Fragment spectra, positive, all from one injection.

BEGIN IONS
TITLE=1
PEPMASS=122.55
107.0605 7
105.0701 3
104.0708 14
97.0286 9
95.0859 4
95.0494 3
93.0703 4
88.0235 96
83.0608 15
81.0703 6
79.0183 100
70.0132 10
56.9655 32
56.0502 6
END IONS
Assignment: Unassigned. RT 750 s.

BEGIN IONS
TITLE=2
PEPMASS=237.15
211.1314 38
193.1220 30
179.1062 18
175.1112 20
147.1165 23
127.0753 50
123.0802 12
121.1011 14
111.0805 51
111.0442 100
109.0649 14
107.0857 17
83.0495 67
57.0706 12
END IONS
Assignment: By mass alone: 147.1165 C11H15+, 121.1011 C9H13+, 111.0805 C7H11O+, 111.0442 C6H7O2+, 109.0649 C7H9O+, 107.0857 C8H11+, 83.0495 C5H7O+, 57.0706 C4H9+. RT 752 s.

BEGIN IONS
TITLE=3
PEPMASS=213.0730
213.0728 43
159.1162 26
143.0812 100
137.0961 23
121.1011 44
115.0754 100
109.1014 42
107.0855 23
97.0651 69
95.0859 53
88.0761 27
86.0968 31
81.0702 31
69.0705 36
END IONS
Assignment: By mass alone: 143.0812 C6H11N2O2+, 115.0754 C6H11O2+, 97.0651 C6H9O+, 81.0702 C6H9+, 69.0705 C5H9+. RT 751 s.

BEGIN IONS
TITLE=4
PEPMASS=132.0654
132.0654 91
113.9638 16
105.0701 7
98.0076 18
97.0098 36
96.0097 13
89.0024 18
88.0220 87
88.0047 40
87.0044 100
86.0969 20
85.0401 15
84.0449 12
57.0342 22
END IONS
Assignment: By mass alone: 85.0401 C3H5N2O+, 84.0449 C4H6NO+, 57.0342 C3H5O+. RT 748 s.

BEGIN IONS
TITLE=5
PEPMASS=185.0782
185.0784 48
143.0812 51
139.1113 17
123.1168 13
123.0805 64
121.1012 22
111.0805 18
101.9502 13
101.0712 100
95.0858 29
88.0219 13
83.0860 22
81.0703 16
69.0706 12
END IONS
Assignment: By mass alone: 143.0812 C6H11N2O2+, 83.0860 C6H11+, 69.0706 C5H9+. RT 750 s.

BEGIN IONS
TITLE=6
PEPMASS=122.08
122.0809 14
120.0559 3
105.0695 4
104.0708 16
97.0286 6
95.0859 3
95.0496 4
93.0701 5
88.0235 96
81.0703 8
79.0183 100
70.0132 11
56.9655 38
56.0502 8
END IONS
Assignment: By mass alone: 104.0708 C4H10NO2+. RT 751 s.

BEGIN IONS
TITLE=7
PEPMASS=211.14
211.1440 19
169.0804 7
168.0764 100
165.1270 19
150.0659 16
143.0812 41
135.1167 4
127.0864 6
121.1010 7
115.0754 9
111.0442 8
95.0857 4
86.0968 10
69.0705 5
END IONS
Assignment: By mass alone: 115.0754 C6H11O2+. RT 751 s.

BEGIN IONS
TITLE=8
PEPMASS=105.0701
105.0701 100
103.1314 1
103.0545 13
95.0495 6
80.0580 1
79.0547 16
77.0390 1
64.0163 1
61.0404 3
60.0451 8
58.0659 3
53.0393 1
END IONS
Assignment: By mass alone: 103.0545 C8H7+, 79.0547 C6H7+. RT 750 s.

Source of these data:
Organism or sample type: Nostoc punctiforme
MS platform: Q Exactive
Preparation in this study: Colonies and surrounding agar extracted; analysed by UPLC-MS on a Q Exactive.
Sample metadata: medium: BG110 agar (no nitrogen); extract: colony and surrounding agar; strain: ATCC 29133 (PCC 73102); genotype: wild type
Data set: Nostoc punctiforme ATCC 29133
Accession: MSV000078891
